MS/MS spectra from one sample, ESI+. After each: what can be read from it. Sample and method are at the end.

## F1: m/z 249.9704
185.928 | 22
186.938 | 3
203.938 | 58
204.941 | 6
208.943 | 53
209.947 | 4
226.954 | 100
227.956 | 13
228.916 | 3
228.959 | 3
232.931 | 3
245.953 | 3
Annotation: Likely inorganic or metal-containing ion. Confidence 0.80. Retention 6 s.

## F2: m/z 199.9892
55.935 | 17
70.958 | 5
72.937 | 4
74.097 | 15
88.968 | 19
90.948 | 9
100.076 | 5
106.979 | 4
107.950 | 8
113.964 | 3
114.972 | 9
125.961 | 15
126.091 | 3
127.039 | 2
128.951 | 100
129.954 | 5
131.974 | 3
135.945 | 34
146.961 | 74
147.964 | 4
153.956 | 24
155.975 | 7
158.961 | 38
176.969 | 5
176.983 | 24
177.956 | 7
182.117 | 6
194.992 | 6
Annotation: Likely inorganic or metal-containing ion. Confidence 0.80. Retention 7 s.

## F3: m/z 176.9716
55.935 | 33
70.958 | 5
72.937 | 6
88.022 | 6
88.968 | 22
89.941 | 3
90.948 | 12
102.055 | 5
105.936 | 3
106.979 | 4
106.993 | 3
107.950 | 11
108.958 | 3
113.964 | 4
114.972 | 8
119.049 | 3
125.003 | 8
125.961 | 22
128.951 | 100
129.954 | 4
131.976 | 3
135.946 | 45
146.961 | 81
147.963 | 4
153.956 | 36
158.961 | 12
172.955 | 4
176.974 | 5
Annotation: Likely inorganic or metal-containing ion. Confidence 0.80. Retention 7 s.

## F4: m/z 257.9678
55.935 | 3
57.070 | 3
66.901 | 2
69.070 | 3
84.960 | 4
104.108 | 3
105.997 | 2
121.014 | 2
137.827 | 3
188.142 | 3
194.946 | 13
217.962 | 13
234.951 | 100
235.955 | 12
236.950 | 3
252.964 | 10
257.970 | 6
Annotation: Likely inorganic or metal-containing ion. Confidence 0.80. Retention 7 s.

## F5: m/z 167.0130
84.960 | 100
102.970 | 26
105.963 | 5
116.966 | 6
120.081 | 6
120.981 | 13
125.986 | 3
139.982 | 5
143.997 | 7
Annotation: Likely inorganic or metal-containing ion. Confidence 0.80. Retention 8 s.

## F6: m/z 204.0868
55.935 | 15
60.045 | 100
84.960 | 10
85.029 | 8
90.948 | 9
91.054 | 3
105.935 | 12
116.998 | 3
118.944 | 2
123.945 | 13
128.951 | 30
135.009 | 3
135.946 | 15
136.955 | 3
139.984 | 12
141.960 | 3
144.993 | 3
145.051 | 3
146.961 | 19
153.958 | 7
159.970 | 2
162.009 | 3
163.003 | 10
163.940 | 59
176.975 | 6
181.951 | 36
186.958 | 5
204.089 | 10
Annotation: Best ion formula, uncertain: C8H14NO5+. The call may need more than this one scan. Much of the strong signal is not assigned to this ion. Retention 8 s.

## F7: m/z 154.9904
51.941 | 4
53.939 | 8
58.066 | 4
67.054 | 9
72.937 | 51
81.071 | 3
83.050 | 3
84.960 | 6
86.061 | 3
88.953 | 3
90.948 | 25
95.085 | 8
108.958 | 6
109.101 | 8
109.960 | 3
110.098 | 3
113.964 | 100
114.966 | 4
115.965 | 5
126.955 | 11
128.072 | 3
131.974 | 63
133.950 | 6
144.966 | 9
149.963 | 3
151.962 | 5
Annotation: Likely inorganic or metal-containing ion. Confidence 0.80. Retention 9 s.

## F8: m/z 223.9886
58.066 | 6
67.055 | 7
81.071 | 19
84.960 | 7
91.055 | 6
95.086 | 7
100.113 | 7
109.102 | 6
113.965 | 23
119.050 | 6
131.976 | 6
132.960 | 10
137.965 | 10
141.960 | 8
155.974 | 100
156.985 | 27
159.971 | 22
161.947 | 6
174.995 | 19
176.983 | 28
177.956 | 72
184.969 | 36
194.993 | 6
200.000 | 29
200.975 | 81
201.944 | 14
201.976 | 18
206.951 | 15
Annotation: Likely inorganic or metal-containing ion. Confidence 0.80. Retention 11 s.

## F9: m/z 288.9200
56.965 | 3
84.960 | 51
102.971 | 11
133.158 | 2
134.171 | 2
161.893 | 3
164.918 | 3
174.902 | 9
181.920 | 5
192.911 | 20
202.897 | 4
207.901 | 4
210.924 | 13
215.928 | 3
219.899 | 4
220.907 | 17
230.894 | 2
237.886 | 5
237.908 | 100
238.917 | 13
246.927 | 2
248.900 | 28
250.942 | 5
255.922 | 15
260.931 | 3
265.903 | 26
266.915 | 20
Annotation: Likely inorganic or metal-containing ion. Confidence 0.80. Retention 12 s.

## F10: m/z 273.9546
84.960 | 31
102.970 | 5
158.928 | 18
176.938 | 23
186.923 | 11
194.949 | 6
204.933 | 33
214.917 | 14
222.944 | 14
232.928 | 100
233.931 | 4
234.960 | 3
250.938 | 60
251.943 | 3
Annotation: Likely inorganic or metal-containing ion. Confidence 0.80. Retention 13 s.

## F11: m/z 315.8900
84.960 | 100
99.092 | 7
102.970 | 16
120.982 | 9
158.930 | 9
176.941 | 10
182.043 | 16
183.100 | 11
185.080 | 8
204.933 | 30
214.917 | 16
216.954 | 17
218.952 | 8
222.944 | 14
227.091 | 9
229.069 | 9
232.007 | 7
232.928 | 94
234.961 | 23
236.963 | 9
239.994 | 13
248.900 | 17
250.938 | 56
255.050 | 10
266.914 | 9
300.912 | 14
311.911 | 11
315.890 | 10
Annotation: Likely inorganic or metal-containing ion. Confidence 0.80. Retention 13 s.

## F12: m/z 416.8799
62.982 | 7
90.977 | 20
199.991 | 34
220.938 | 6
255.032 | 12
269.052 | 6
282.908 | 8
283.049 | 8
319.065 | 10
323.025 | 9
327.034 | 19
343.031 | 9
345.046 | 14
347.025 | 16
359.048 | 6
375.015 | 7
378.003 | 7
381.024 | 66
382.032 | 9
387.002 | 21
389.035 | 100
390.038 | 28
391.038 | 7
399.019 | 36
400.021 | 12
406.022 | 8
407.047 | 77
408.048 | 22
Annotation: Likely inorganic or metal-containing ion. This scan alone may not settle the call. Confidence 0.78. Retention 13 s.

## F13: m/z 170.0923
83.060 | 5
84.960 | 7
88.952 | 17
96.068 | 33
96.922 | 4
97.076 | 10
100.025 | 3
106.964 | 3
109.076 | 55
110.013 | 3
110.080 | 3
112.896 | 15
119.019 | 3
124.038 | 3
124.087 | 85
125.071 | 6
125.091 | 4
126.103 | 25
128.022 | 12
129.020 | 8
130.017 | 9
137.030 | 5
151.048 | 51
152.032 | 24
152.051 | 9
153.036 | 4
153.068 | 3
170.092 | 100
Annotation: Assigned ions: 126.103 C6H12N3+, 124.087 C6H10N3+, 109.076 C6H9N2+. Tentatively 1-Methyl-L-histidine, Cn1cnc(CC(N)C(=O)O)c1 (C7H11N3O2, [M+H]+). Class: Carboxylic acids and derivatives. Confidence 0.52. Retention 14 s.
Ranked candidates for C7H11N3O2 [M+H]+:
- 1-Methyl-L-histidine, Cn1cnc(CC(N)C(=O)O)c1 0.52
- 3-methylhistidine, Cn1cncc1CC(N)C(=O)O 0.42
- something else 0.06

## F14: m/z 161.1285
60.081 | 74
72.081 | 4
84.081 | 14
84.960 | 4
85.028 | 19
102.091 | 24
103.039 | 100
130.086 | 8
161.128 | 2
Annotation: Peaks explained: 102.091 C5H12NO+, 85.028 C4H5O2+, 84.081 C5H10N+, 60.081 C3H10N+. Best ion formula, uncertain: C7H17N2O2+. Confidence 0.59. Retention 14 s.

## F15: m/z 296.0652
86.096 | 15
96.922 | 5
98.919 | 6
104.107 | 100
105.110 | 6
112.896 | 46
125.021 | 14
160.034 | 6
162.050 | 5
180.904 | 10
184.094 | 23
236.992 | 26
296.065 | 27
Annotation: Best ion formula, uncertain: C8H20KNO6P+. This ion alone may not settle the call. Confidence 0.62. Retention 15 s.

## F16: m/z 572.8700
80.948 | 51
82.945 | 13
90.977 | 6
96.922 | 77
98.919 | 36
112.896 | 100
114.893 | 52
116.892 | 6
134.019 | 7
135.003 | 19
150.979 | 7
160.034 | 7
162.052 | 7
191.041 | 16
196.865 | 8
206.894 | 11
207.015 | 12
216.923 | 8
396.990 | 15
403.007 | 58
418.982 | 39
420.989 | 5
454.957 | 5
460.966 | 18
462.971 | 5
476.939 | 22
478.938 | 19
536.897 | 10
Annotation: Likely inorganic or metal-containing ion. Confidence 0.80. Retention 16 s.

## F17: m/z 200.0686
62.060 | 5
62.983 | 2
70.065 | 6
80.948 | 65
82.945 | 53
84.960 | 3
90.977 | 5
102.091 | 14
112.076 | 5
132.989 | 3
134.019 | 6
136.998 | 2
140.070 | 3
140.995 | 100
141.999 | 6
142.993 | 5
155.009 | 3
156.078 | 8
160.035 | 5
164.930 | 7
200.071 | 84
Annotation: Precursor loses C3H9N to 140.995, H3PO4 to 102.091. Small ions: 70.065 C4H8N+. Retention 16 s.

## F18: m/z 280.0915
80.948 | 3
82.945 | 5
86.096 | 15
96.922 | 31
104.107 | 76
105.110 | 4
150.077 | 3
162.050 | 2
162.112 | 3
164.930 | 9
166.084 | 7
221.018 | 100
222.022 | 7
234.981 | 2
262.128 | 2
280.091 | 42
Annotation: [M+Na]+ of C8H20NO6P, probably Glycero-3-phosphocholine, C[N+](C)(C)CCOP(=O)([O-])OCC(O)CO. Class: Glycerophospholipids. This scan alone may not settle the call. Confidence 0.80. Retention 17 s.
Ranked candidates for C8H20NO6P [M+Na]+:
- Glycero-3-phosphocholine, C[N+](C)(C)CCOP(=O)([O-])OCC(O)CO 0.80
- beta-glycerylphosphocholine, C[N+](C)(C)CCOP(=O)([O-])OC(CO)CO 0.06
- something else 0.14

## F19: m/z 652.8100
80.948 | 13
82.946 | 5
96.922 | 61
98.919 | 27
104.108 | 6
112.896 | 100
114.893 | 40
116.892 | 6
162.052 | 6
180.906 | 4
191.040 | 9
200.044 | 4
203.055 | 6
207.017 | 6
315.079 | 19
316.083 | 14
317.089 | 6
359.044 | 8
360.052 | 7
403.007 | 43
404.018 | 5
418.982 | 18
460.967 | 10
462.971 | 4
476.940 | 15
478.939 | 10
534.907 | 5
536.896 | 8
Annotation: Likely inorganic or metal-containing ion. Confidence 0.80. Retention 17 s.

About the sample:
Source: Homo sapiens
Mass spectrometer: Q Exactive
Preparation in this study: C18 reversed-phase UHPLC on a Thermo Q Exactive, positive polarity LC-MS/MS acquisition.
Method: C18 RP-UHPLC, positive mode, Q Exactive
Material: blood plasma
Dataset: ONR HumanStudy
